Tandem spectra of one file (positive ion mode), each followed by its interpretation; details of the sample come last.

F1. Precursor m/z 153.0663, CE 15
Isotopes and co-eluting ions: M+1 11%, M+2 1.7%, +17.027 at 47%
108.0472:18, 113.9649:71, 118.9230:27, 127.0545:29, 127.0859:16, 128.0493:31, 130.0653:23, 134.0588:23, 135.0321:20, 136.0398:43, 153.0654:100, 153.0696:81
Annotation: Composition C7H9N2O2+; not identified further. This scan alone may not settle the call. tR 1.5 min.

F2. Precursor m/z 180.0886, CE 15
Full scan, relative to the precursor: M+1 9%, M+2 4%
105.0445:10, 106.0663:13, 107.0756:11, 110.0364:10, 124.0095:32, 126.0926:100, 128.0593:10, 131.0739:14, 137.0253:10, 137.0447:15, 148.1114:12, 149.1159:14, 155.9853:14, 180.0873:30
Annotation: Composition C7H10N5O+; not identified further. This scan alone may not settle the call. Much of the strong signal is not assigned to this ion. tR 1.9 min.

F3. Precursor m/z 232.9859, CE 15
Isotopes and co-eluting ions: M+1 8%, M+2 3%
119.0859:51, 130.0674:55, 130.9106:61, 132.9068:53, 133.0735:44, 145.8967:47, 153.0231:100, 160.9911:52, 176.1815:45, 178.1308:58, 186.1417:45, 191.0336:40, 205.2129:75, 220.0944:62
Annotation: No confident match or formula. tR 2.9 min.

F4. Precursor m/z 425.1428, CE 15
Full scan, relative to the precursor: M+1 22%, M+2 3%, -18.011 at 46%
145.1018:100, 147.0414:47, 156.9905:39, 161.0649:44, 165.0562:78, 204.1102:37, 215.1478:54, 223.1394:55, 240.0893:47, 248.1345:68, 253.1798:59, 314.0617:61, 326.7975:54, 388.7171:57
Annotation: Low-mass fragments fit 145.1018 C11H13+. tR 3.6 min.

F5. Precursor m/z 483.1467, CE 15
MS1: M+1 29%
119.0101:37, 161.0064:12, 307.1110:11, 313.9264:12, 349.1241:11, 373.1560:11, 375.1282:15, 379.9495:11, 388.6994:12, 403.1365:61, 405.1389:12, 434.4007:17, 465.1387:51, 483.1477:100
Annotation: Best ion formula, uncertain: C20H28NaO12+. This scan alone may not settle the call. Confidence 0.75. tR 3.9 min.
Peak assignments: 119.0101: C5H4NaO2+ | 161.0064: C3H6NaO6+ | 349.1241: C16H22NaO7+ | 403.1365: C19H24NaO8+ (loss of CH4O4) | 465.1387: C20H26NaO11+ (loss of H2O) | 483.1477: precursor

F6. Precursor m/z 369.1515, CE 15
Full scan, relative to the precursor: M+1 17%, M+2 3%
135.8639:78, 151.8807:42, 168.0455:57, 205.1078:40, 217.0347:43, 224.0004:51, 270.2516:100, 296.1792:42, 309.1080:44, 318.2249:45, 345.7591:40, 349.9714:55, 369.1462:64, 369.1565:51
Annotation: Best ion formula, uncertain: C16H26NaO8+. This scan alone may not settle the call. Much of the strong signal is not assigned to this ion. tR 3.9 min.

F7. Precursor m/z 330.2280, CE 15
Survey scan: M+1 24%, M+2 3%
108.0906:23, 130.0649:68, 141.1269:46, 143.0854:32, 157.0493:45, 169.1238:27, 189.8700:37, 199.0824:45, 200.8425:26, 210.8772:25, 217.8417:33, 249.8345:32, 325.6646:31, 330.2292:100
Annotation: Composition C17H32NO5+; not identified further. This scan alone may not settle the call. Much of the strong signal is not assigned to this ion. tR 4.3 min.

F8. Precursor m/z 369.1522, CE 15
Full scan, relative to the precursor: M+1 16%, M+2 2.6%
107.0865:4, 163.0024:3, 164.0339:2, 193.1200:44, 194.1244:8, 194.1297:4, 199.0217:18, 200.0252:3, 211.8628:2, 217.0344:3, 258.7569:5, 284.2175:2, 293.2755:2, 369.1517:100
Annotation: Best ion formula, uncertain: C16H26NaO8+. Confidence 0.81. tR 4.4 min.
Peak assignments: 107.0865: C8H11+ | 193.1200: C10H18NaO2+ | 199.0217: C6H8NaO6+ | 217.0344: C8H9O7+ | 369.1517: precursor

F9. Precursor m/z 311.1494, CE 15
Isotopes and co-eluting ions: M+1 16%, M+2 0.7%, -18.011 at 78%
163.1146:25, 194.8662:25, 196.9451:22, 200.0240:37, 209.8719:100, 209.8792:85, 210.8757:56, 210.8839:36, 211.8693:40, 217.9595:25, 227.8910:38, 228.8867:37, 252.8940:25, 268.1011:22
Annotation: Best ion formula, uncertain: C16H23O6+. This scan alone may not settle the call. Much of the strong signal is not assigned to this ion. tR 4.5 min.

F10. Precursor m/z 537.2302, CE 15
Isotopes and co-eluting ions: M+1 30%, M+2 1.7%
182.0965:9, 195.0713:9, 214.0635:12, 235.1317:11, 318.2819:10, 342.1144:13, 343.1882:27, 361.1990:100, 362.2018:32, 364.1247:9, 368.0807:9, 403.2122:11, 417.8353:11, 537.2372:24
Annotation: Best ion formula, uncertain: C25H38NaO11+. This ion alone may not settle the call. Confidence 0.63. tR 4.5 min.
Peak assignments: 361.1990: C19H30NaO5+ | 537.2372: precursor

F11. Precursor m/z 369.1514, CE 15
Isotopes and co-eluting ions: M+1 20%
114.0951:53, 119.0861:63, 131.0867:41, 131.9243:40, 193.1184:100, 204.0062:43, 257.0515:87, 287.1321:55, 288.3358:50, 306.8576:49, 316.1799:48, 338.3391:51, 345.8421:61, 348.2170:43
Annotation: Best ion formula, uncertain: C16H26NaO8+. This scan alone may not settle the call. Much of the strong signal is not assigned to this ion. tR 4.7 min.

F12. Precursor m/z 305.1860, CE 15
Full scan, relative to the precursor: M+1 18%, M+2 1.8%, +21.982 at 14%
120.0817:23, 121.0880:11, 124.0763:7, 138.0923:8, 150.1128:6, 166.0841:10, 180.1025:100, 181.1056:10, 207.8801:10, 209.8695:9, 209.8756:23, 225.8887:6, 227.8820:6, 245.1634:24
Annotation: Losses from the precursor: C2H4O2 to 245.1634. Low-mass fragments fit 150.1128 C6H16NO3+, 138.0923 C8H12NO+, 120.0817 C8H10N+. Commonly read as 120.0817 (phenylalanine immonium), though other structures fit. Tentative formulas, best first: C17H25N2O3+ (50% of fragment height). tR 5.4 min.

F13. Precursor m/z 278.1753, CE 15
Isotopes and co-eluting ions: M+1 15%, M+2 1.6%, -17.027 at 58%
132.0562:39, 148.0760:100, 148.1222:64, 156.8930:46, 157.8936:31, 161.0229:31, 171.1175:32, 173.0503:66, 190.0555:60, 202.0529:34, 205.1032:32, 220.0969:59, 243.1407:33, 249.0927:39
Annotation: Best ion formula, uncertain: C16H24NO3+. Much of the strong signal is not assigned to this ion. tR 6.1 min.

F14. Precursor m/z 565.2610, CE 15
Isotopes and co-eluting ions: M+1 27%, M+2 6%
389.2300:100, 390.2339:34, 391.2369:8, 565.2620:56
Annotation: Best ion formula, uncertain: C27H42NaO11+. This scan alone may not settle the call. Confidence 0.79. tR 6.1 min.
Peak assignments: 389.2300: C21H34NaO5+ | 565.2620: precursor

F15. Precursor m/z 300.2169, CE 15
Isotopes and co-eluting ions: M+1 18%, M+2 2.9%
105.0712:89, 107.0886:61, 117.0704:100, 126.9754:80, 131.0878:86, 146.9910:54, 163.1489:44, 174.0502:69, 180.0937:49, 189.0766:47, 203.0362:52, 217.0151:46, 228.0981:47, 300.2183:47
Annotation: Best ion formula, uncertain: C16H30NO4+. Much of the strong signal is not assigned to this ion. tR 6.2 min.

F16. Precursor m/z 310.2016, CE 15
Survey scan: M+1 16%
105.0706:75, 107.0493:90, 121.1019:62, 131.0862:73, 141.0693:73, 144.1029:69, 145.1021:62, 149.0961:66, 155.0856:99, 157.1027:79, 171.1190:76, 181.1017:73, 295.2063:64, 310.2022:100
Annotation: Ion C17H28NO4+, likely [M+H]+ of C17H27NO4; structure open. Confidence 0.75. tR 6.2 min.
Peak assignments: 105.0706: C8H9+ | 107.0493: C7H7O+ | 121.1019: C9H13+ | 131.0862: C10H11+ | 141.0693: C11H9+ | 144.1029: C7H14NO2+ | 145.1021: C11H13+ | 149.0961: C10H13O+ | 155.0856: C12H11+ | 157.1027: C12H13+ | 181.1017: C14H13+ | 310.2022: precursor

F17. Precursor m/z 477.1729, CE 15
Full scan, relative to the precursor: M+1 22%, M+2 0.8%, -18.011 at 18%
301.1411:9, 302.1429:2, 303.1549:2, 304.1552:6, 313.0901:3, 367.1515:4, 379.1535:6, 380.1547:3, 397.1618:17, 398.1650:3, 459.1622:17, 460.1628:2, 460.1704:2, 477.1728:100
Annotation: [M+Na]+ of C22H30O10; a weak lead is alpha-CEHC glucuronide, Cc1c(C)c2c(c(C)c1OC1OC(C(=O)O)C(O)C(O)C1O)CCC(C)(CCC(=O)O)O2 or something close to it. This scan alone may not settle the call. Confidence 0.53. tR 6.3 min.
Structure candidates for C22H30O10 [M+Na]+, most likely first: alpha-CEHC glucuronide, Cc1c(C)c2c(c(C)c1OC1OC(C(=O)O)C(O)C(O)C1O)CCC(C)(CCC(=O)O)O2, p=24% | something else, p=76%
Peak assignments: 301.1411: C16H22NaO4+ | 303.1549: C16H24NaO4+ | 367.1515: C20H24NaO5+ | 397.1618: C21H26NaO6+ (loss of CH4O4) | 459.1622: C22H28NaO9+ (loss of H2O) | 477.1728: precursor

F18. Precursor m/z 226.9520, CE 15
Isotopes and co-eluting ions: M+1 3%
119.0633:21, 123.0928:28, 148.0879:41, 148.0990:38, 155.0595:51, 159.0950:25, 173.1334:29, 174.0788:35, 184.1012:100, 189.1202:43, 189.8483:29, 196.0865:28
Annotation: No confident match or formula. tR 9.6 min.

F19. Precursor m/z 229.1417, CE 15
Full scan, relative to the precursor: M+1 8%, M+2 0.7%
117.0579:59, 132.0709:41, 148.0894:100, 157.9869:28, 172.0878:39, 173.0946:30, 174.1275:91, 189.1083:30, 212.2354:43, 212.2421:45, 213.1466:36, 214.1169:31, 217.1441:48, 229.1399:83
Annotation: No confident match or formula. tR 9.6 min.

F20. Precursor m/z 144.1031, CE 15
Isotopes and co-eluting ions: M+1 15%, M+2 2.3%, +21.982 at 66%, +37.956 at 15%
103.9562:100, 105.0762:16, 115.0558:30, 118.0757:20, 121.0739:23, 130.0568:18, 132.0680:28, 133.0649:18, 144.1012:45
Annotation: Composition C7H14NO2+; not identified further. This scan alone may not settle the call. Much of the strong signal is not assigned to this ion. tR 9.7 min.

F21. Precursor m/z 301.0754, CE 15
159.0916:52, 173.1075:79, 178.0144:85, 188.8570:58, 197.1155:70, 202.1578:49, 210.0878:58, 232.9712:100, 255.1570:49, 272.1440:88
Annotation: Composition C18H15NaOP+; not identified further. This ion alone may not settle the call. Much of the strong signal is not assigned to this ion. The spectrum may be mixed. tR 9.8 min.

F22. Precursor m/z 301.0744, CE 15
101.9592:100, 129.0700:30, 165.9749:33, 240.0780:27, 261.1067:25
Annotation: Composition C18H15NaOP+; not identified further. This ion alone may not settle the call. Much of the strong signal is not assigned to this ion. The spectrum may be mixed. tR 11.1 min.

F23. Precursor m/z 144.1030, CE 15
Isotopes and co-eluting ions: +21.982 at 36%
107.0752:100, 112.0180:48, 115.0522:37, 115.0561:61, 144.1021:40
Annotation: Best ion formula, uncertain: C7H14NO2+. This scan alone may not settle the call. Much of the strong signal is not assigned to this ion. tR 11.2 min.

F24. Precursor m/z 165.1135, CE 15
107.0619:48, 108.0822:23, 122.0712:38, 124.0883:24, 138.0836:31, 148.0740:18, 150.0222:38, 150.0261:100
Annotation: Best ion formula, uncertain: C8H13N4+. Much of the strong signal is not assigned to this ion. The spectrum may be mixed. tR 13.0 min.

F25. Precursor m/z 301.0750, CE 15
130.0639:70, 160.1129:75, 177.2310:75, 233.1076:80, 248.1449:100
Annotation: Composition C18H15NaOP+; not identified further. This ion alone may not settle the call. Much of the strong signal is not assigned to this ion. The spectrum may be mixed. tR 13.1 min.

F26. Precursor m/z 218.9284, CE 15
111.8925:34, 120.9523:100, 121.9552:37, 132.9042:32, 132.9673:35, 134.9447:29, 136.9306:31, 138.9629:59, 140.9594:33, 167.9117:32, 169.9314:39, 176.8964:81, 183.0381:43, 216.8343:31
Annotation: Losses from the precursor: HPO3 to 138.9629, H3PO4 to 120.9523. The spectrum may be mixed. tR 13.8 min.

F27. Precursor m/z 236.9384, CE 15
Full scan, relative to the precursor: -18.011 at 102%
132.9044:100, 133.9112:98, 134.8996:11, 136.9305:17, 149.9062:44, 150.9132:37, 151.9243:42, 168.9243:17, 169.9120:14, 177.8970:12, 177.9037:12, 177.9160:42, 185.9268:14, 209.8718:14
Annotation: Reads as inorganic or metal-containing ion. This scan alone may not settle the call. Confidence 0.78. tR 13.8 min.

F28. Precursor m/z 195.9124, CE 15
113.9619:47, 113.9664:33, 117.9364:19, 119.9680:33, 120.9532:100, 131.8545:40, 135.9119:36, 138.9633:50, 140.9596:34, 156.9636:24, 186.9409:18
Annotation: Reads as inorganic or metal-containing ion. This scan alone may not settle the call. Confidence 0.78. tR 14.0 min.

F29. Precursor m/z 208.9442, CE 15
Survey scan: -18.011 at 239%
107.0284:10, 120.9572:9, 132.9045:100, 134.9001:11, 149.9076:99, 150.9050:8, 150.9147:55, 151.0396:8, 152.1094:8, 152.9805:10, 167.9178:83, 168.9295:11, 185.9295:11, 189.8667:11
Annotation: Reads as inorganic or metal-containing ion. Confidence 0.80. tR 14.0 min.

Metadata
Instrument: Waters SYNAPT G2-S
